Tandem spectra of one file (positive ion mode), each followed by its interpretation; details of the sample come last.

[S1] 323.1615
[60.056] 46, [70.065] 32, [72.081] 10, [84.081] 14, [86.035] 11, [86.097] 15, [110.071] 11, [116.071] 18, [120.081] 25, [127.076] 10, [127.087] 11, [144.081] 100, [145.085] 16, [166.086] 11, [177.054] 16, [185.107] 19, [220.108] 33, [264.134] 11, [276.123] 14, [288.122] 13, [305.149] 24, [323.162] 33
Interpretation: Ion C16H23N2O5+, likely [M+H]+ of C16H22N2O5; structure open. A better scan would help confirm this. (p = 0.78). Eluted at 73 s.
Assigned peaks: 70.065 C4H8N+; 72.081 C4H10N+; 84.081 C5H10N+; 86.097 C5H12N+; 116.071 C5H10NO2+; 120.081 C8H10N+; 127.076 C7H11O2+; 127.087 C6H11N2O+; 144.081 C10H10N+; 166.086 C9H12NO2+; 177.054 C10H9O3+; 185.107 C12H13N2+; 220.108 C13H16O3+•; 276.123 C15H18NO4+; 288.122 C16H18NO4+; 305.149 C16H21N2O4+; 323.162 C16H23N2O5+ precursor
Chance of each structure for C16H22N2O5 [M+H]+: OCC1OC(O)C(NCCc2c[nH]c3ccccc23)C(O)C1O (in silico) (0.05); NCCc1cn(C2OC(CO)C(O)C(O)C2O)c2ccccc12 (0.05); not listed (0.90)

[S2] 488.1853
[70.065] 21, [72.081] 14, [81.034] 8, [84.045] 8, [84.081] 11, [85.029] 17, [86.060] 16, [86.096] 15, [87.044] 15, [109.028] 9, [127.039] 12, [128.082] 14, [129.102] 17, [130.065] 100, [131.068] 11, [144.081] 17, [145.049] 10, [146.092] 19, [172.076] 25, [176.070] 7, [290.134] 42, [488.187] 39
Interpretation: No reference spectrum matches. Tentative formulas, best first: C20H30N3O11+ 0.10. Low-mass fragments fit 144.081 C10H10N+, 130.065 C9H8N+, 87.044 C4H7O2+, 86.096 C5H12N+, 86.060 C4H8NO+, 85.029 C4H5O2+, 84.081 C5H10N+, 84.045 C4H6NO+, 72.081 C4H10N+, 70.065 C4H8N+. Often a marker: 130.065 (indole methylene), 70.065 (proline immonium); isomers are possible. Eluted at 80 s.

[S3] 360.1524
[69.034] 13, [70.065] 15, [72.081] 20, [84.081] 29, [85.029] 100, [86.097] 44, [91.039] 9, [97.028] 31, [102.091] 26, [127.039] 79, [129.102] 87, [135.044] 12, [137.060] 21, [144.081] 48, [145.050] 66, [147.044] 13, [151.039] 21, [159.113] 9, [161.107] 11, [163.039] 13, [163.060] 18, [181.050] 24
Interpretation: Tentative composition C18H22N3O5+. A better scan would help confirm this. (p = 0.67). Eluted at 79 s.
Assigned peaks: 69.034 C4H5O+; 70.065 C4H8N+; 72.081 C4H10N+; 84.081 C5H10N+; 85.029 C4H5O2+; 86.097 C5H12N+; 91.039 C3H7O3+; 97.028 C5H5O2+; 102.091 C5H12NO+; 127.039 C6H7O3+; 129.102 C6H13N2O+; 135.044 C8H7O2+; 137.060 C8H9O2+; 144.081 C10H10N+; 145.050 C6H9O4+; 147.044 C9H7O2+; 151.039 C8H7O3+; 159.113 C7H15N2O2+; 161.107 C10H13N2+; 163.039 C9H7O3+; 163.060 C6H11O5+; 181.050 C9H9O4+

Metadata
Organism: Mus musculus
MS platform: Q Exactive
Preparation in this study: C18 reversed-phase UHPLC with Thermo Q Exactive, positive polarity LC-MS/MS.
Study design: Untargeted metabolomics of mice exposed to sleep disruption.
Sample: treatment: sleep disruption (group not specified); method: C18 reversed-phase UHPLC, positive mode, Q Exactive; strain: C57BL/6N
Data set: ONR MouseStudy
Keywords: Sleep disruption
